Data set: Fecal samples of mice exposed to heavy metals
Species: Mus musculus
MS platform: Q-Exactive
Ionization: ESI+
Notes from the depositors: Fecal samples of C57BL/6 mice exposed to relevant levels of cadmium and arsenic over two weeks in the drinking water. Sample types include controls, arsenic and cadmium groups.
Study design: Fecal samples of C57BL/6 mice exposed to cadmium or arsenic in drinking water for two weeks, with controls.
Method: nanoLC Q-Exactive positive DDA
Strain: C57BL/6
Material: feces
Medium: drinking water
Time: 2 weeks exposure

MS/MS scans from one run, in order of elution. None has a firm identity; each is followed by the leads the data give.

spec = Spectrum(title="F1", pepmass=247.1440, rtSec=652, mz_array=np.array([247.1437,229.1227,229.0975,219.1499,205.0978,201.1028,188.0711,187.0873,184.0762,174.1281,170.0602,159.0920,147.1172,146.0604,130.0655,120.0813,107.0860,72.0816]), intensity_array=np.array([11,4,4,6,17,72,100,16,4,5,5,66,4,9,28,26,6,12]), label=["C14H19N2O2+ precursor","","","C13H19N2O+ (CO lost)","C11H13N2O2+ (C3H6 lost)","C12H13N2O+ (C2H6O lost)","C11H10NO2+ (C3H9N lost)","C11H11N2O+ (C3H8O lost)","","C12H16N+ (C2H3NO2 lost)","C11H8NO+ (C3H11NO lost)","C10H11N2+ (C4H8O2 lost)","","C9H8NO+ (C5H11NO lost)","C9H8N+ (C5H11NO2 lost)","C8H10N+ (C6H9NO2 lost)","C8H11+ (C6H8N2O2 lost)","C4H10N+ (C10H9NO2 lost)"])
Assignment: Ion formula probably C14H19N2O2+.

spec = Spectrum(title="F2", pepmass=227.1639, charge="1+", rtSec=652, mz_array=np.array([209.1539,191.1435,173.1331,167.0706,163.0756,153.0913,151.1121,135.0808,133.1015,123.0808,121.1016,115.0758,109.1017,109.0653,107.0861,99.0446,97.0654,95.0498]), intensity_array=np.array([22,20,25,47,20,63,15,19,48,24,22,100,17,16,20,41,30,82]), label=["C13H21O2+ (H2O lost)","C13H19O+ (2 H2O lost)","C13H17+ (3 H2O lost)","","","C9H13O2+ (C4H10O lost)","C10H15O+ (C3H8O2 lost)","","C10H13+ (C3H10O3 lost)","C8H11O+ (C5H12O2 lost)","C9H13+ (C4H10O3 lost)","C6H11O2+ (C7H12O lost)","C8H13+ (C5H10O3 lost)","C7H9O+ (C6H14O2 lost)","C8H11+ (C5H12O3 lost)","C5H7O2+ (C8H16O lost)","C6H9O+ (C7H14O2 lost)","C6H7O+ (C7H16O2 lost)"])
Assignment: Ion C13H23O3+, likely [M+H]+ of C13H22O3; structure open.

spec = Spectrum(title="F3", pepmass=183.1015, rtSec=656, mz_array=np.array([183.1021,165.0914,165.0744,164.0708,137.0964,125.0601,123.1171,123.0809,123.0445,119.0860,119.0690,118.0655,113.9640,113.0602,109.1017,105.0341,95.0862,95.0498]), intensity_array=np.array([58,77,67,39,82,29,27,100,36,31,59,55,25,91,44,35,54,31]), label=["C10H15O3+ precursor","C10H13O2+ (H2O lost)","","","C9H13O+ (CH2O2 lost)","C7H9O2+ (C3H6O lost)","","C8H11O+ (C2H4O2 lost)","C7H7O2+ (C3H8O lost)","C9H11+ (CH2O2 + H2O lost)","","","","C6H9O2+ (C4H6O lost)","C8H13+ (C2H2O3 lost)","C7H5O+ (C3H10O2 lost)","C7H11+ (C3H4O3 lost)","C6H7O+ (C4H8O2 lost)"])
Assignment: Ion C10H15O3+, likely [M+H]+ of C10H14O3; structure open.
